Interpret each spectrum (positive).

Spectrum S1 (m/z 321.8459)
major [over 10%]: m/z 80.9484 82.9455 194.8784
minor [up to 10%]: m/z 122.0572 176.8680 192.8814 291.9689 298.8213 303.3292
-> Reads as inorganic or metal-containing ion. tR 0.7 min.

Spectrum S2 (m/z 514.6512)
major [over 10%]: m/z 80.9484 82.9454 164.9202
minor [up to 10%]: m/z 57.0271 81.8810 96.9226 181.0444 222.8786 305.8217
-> Reads as inorganic or metal-containing ion. tR 0.7 min.

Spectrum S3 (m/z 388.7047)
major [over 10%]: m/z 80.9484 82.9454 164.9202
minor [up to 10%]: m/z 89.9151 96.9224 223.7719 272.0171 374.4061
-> Reads as inorganic or metal-containing ion. tR 0.7 min.

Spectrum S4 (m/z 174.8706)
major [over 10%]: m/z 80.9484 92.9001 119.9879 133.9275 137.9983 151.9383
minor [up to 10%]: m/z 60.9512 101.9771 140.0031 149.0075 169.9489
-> Reads as inorganic or metal-containing ion. tR 0.7 min.

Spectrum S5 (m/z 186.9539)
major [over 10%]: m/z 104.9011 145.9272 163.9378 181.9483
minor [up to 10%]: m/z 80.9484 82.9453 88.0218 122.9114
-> Reads as inorganic or metal-containing ion. tR 0.7 min.

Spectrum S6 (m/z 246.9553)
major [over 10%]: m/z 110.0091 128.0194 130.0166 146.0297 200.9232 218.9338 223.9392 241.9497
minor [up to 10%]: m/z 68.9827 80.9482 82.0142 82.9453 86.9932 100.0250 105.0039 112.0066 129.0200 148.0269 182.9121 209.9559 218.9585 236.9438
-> Reads as inorganic or metal-containing ion. tR 0.7 min.

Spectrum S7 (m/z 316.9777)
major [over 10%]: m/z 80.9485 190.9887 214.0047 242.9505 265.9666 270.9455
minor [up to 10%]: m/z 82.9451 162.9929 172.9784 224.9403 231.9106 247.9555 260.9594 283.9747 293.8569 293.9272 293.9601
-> Reads as inorganic or metal-containing ion. tR 0.7 min.

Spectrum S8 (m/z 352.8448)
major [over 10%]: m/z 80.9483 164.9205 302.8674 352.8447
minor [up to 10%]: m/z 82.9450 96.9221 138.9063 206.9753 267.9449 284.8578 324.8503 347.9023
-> Reads as inorganic or metal-containing ion. tR 0.8 min.

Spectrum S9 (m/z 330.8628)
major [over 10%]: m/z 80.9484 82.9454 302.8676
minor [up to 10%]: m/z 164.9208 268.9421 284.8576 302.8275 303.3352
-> Reads as inorganic or metal-containing ion. tR 0.8 min.

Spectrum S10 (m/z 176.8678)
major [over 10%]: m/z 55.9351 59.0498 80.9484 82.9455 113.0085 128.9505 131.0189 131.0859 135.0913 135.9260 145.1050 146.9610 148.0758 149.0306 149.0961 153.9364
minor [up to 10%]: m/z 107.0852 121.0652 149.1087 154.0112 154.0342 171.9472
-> Reads as inorganic or metal-containing ion. This scan alone may not settle the call. tR 0.8 min.

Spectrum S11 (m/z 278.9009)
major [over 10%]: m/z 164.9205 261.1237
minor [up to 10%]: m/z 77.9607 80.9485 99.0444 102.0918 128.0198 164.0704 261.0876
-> Reads as inorganic or metal-containing ion. This scan alone may not settle the call. tR 0.8 min.

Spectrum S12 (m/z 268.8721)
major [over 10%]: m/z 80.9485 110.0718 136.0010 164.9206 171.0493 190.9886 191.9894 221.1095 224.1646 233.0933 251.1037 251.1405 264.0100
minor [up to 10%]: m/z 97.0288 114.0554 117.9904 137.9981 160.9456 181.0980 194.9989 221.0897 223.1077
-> Reads as inorganic or metal-containing ion. This scan alone may not settle the call. tR 0.8 min.

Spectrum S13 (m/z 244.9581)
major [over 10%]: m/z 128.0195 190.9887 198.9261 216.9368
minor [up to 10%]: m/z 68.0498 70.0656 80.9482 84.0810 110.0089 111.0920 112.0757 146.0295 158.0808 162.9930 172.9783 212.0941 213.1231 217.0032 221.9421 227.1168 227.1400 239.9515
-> Reads as inorganic or metal-containing ion. This scan alone may not settle the call. tR 0.8 min.

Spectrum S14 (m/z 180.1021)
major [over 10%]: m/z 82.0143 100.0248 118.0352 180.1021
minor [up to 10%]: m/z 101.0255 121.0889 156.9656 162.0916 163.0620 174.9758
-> Best ion formula, uncertain: C10H14NO2+. May be an in-source fragment. tR 0.8 min.

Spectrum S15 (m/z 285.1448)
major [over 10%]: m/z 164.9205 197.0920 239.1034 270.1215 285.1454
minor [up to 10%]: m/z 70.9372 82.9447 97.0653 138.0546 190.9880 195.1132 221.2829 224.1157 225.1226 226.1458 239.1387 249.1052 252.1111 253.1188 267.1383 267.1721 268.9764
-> Best ion formula, uncertain: C13H21N2O5+. tR 0.8 min.

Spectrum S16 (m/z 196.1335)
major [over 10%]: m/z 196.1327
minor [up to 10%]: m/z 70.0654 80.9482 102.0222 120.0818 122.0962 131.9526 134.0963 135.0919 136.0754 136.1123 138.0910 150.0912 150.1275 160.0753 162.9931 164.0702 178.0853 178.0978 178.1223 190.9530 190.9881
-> Best ion formula, uncertain: C11H18NO2+. tR 0.8 min.

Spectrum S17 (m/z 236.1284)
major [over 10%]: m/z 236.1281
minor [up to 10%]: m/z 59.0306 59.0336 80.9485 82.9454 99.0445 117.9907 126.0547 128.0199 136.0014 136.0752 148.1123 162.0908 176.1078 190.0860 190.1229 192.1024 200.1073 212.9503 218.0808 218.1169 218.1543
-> Composition C13H18NO3+; not identified further. This scan alone may not settle the call. tR 0.8 min.

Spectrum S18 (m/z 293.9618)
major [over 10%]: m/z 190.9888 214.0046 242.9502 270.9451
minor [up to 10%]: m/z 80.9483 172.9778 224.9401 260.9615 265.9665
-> Reads as inorganic or metal-containing ion. tR 0.8 min.

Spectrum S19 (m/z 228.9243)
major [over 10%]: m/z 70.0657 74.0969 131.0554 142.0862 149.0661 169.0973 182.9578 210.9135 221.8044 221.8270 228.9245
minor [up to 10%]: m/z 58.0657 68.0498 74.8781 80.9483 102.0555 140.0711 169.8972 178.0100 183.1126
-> Reads as inorganic or metal-containing ion. This scan alone may not settle the call. tR 0.8 min.

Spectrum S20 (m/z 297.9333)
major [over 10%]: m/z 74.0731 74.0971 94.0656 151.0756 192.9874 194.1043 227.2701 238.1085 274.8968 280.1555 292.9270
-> Reads as inorganic or metal-containing ion. This scan alone may not settle the call. tR 0.9 min.

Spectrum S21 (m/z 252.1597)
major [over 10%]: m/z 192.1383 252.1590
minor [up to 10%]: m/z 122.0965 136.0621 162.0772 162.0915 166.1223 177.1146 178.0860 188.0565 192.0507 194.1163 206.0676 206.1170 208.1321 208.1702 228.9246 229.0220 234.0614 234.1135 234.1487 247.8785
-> Composition C14H22NO3+; not identified further. This scan alone may not settle the call. tR 0.9 min.

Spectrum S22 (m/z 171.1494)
major [over 10%]: m/z 55.0549 [C4H7+] 72.0450 [C3H6NO+] 83.0861 [C6H11+] 89.0715 [C3H9N2O+] 147.9449 171.1490 [C9H19N2O+ (precursor)]
minor [up to 10%]: m/z 88.9082 107.9938 111.0919 112.0760 116.9991 126.9562 129.9344 130.0171 140.1067 [C8H14NO+] 148.9767 153.0537
-> C9H19N2O+; most likely C9H18N2O as [M+H]+. No structure assigned. tR 0.9 min.
Chance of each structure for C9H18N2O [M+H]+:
- 3-Cyclohexyl-1,1-dimethylurea, CN(C)C(=O)NC1CCCCC1, p=0.14
- none of these, p=0.86

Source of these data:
Source given for the study: environmental samples
Instrument: Q Exactive
Material: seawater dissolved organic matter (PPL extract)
Setting: shipboard incubation experiment
Method: LC-MS/MS positive mode, Q Exactive
Data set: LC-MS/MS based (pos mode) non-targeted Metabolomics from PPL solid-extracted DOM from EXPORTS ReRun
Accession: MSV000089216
